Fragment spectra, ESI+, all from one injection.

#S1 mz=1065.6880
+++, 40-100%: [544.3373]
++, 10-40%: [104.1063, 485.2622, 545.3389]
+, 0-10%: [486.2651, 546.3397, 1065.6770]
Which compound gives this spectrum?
Composition C52H104N2NaO14P2+; not identified further. Some main peaks are unassigned, so the spectrum may be mixed. It comes off at 364 s.

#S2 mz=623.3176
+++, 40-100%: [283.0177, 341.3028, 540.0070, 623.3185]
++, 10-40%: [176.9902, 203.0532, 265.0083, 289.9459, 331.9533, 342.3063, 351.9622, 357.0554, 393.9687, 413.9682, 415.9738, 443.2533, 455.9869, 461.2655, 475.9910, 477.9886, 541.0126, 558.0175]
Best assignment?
Ion formula probably C27H53NaO12P+. It comes off at 399 s.

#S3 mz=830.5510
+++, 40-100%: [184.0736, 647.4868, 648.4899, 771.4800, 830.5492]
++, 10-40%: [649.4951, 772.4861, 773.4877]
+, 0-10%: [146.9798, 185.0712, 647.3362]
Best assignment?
Probably PC 34:1;O3, C42H82NO11P, as [M+Na]+. It comes off at 403 s.
Peak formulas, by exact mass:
- m/z 830.5492 precursor
- m/z 771.4800 C39H73NaO11P+ (loss of C3H9N)
- m/z 146.9798 C2H5NaO4P+

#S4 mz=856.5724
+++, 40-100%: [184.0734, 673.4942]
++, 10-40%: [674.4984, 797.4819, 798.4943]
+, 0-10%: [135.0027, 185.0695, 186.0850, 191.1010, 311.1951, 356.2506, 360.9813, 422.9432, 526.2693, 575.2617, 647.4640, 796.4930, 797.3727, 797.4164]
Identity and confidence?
Ion formula probably C44H84NNaO11P+. It comes off at 409 s.
Peak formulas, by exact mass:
- m/z 798.4943 C41H76NaO11P+•
- m/z 526.2693 C21H46NNaO10P+

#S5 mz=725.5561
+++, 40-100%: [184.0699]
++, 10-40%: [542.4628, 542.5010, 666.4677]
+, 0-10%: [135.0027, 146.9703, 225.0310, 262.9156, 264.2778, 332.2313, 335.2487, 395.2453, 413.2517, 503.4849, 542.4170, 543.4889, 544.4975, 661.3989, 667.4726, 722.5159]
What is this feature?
Ion formula probably C41H78N2O6P+. It comes off at 425 s.

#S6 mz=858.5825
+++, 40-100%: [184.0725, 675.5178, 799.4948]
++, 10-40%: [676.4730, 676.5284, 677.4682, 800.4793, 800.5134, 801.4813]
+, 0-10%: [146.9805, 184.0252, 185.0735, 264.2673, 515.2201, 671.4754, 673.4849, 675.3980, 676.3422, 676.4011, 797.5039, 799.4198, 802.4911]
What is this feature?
Tentatively CCCCCCC=CCCCCCCCCCC(=O)OC(COC(=O)CCCCCCC1C(O)CC(=O)C1C=CC(O)CCCCC)COP(=O)([O-])OCC[N+](C)(C)C or a related isomer (C46H84NO11P, [M+H]+). It comes off at 436 s.
Peak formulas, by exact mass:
- m/z 800.5134 C43H77O11P+•
- m/z 264.2673 C18H34N+
- m/z 184.0725 C5H15NO4P+

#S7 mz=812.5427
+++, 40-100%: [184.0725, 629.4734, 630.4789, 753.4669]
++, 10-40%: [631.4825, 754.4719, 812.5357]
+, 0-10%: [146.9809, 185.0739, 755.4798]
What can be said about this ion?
Tentatively the lipid PC 34:2;O2 (C42H80NO10P, [M+Na]+). It comes off at 455 s.
Peak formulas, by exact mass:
- m/z 812.5357 precursor
- m/z 755.4798 C39H73NaO10P+ (loss of C3H7N)
- m/z 753.4669 C39H71NaO10P+ (loss of C3H9N)
- m/z 146.9809 C2H5NaO4P+

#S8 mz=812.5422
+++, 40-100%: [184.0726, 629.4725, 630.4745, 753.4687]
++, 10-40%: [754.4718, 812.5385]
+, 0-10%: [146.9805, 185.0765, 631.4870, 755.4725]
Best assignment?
Tentatively the lipid PC 34:2;O2 (C42H80NO10P, [M+Na]+). It comes off at 456 s.
Peak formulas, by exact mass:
- m/z 812.5385 precursor
- m/z 753.4687 C39H71NaO10P+ (loss of C3H9N)
- m/z 146.9805 C2H5NaO4P+

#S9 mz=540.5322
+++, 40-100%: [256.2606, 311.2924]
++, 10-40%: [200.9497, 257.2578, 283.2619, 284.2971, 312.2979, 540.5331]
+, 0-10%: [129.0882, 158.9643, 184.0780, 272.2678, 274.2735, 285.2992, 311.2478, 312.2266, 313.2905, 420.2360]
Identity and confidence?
Ion formula probably C34H70NO3+. A better scan would help confirm this. It comes off at 478 s.
Peak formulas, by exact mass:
- m/z 540.5331 precursor
- m/z 311.2924 C20H39O2+
- m/z 283.2619 C18H35O2+
- m/z 274.2735 C16H36NO2+
- m/z 256.2606 C16H34NO+

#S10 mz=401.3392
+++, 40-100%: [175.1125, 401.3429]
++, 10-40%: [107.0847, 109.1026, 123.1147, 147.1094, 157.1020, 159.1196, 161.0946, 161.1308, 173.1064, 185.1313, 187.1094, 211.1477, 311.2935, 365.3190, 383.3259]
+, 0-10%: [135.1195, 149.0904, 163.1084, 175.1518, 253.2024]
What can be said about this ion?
Composition C27H45O2+; not identified further. It comes off at 481 s.

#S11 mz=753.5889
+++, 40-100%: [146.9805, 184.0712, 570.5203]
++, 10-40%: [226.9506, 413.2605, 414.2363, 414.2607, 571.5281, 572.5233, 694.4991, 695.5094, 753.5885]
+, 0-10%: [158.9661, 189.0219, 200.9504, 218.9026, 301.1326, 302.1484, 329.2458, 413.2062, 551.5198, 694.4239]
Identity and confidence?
Ion formula probably C41H83N2NaO6P+. Likely class: Sphingolipids. It comes off at 502 s.
Peak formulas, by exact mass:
- m/z 753.5885 precursor
- m/z 695.5094 C37H73N2NaO6P+ (loss of C4H10)
- m/z 551.5198 C39H67O+

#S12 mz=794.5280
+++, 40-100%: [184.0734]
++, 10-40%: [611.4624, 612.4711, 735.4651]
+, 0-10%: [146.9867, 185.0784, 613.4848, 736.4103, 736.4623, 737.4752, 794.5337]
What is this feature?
Ion formula probably C42H78NNaO9P+. Another ion of the same compound would help confirm this. It comes off at 502 s.

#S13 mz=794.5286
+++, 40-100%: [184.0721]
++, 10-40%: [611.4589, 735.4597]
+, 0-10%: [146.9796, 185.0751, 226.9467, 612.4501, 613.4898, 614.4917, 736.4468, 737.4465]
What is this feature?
Ion formula probably C42H78NNaO9P+. Another ion of the same compound would help confirm this. It comes off at 506 s.
Peak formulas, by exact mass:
- m/z 736.4468 C38H68NNaO9P+ (loss of C4H10)
- m/z 612.4501 C36H64NNaO3P+

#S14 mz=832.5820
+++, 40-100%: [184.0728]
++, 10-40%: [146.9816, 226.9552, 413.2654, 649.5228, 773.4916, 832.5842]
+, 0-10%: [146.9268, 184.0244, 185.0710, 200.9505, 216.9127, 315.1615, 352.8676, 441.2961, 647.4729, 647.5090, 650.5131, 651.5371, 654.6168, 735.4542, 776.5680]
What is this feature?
C48H83NO8P+; most likely C48H82NO8P as [M+H]+. No structure assigned. Likely class: Glycerophospholipids. It comes off at 510 s.
Peak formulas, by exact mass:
- m/z 832.5842 precursor
- m/z 654.6168 C44H80NO2+
- m/z 184.0728 C5H15NO4P+
- m/z 184.0244 C7H6NO5+

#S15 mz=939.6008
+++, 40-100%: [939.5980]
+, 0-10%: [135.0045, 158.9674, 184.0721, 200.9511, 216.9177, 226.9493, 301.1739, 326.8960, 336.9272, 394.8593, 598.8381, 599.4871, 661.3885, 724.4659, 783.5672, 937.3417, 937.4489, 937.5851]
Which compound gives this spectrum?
Ion formula probably C51H88O13P+. A better scan would help confirm this. It comes off at 515 s.

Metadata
Source given for the study: animalia
Instrument: maXis
Preparation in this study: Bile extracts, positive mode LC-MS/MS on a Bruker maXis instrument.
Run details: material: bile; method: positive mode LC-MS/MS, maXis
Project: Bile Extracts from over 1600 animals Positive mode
Keywords: Bile Acids, Animals, Bile Salts
